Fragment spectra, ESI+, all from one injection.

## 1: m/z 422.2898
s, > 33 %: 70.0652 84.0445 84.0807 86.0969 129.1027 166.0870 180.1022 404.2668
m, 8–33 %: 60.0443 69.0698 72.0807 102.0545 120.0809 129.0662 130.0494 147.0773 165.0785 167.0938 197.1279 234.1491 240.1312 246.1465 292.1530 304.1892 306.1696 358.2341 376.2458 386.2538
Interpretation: Tentative composition C24H40NO5+. A better scan would help confirm this. (p = 0.86) The spectrum may be mixed. Eluted at 7.8 min. CE 32.
Fragment ions: 306.1696 C17H24NO4+ loss of C7H16O | 234.1491 C14H20NO2+ loss of C10H20O3 | 180.1022 C10H14NO2+ | 167.0938 C9H13NO2+• | 166.0870 C9H12NO2+ | 165.0785 C9H11NO2+• | 130.0494 C5H8NO3+ | 120.0809 C8H10N+ | 102.0545 C4H8NO2+ | 86.0969 C5H12N+ | 84.0807 C5H10N+ | 84.0445 C4H6NO+ | 72.0807 C4H10N+ | 70.0652 C4H8N+ | 69.0698 C5H9+ | 60.0443 C2H6NO+

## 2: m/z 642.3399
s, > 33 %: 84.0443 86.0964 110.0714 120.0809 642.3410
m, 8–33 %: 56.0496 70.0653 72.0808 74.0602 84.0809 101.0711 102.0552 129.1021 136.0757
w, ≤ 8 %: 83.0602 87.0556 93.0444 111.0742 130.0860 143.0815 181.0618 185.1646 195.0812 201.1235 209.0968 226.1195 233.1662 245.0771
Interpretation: Low-mass fragments fit 136.0757 C8H10NO+, 129.1021 C6H13N2O+, 120.0809 C8H10N+, 110.0714 C5H8N3+, 102.0552 C4H8NO2+, 101.0711 C4H9N2O+, 93.0444 C5H5N2+, 86.0964 C5H12N+, 84.0809 C5H10N+, 84.0443 C4H6NO+, 83.0602 C4H7N2+, 74.0602 C3H8NO+, 72.0808 C4H10N+, 70.0653 C4H8N+, 56.0496 C3H6N+. Formula: undetermined. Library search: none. The spectrum may be mixed. Eluted at 7.8 min. CE 32.

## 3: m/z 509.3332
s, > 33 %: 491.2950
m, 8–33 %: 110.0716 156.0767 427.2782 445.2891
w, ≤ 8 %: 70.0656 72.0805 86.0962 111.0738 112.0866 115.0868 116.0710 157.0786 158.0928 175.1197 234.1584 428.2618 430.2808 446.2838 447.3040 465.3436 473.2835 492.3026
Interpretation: Tentative composition C26H45N4O6+. This ion alone may not settle the call. The spectrum may be mixed. Eluted at 7.8 min. CE 32.

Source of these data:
Organism or sample type: Homo sapiens
MS platform: Thermo Q Exactive HF-X Orbitrap
Material: seminal plasma
Clinical group: normal semen quality
Birth outcome: Not-live birth
Run details: seminal quality: NSQ; chromatography: Reversed phase; Acquity UPLC HSS T3 C18 (100 x 2.1mm, 1.8um)
Title: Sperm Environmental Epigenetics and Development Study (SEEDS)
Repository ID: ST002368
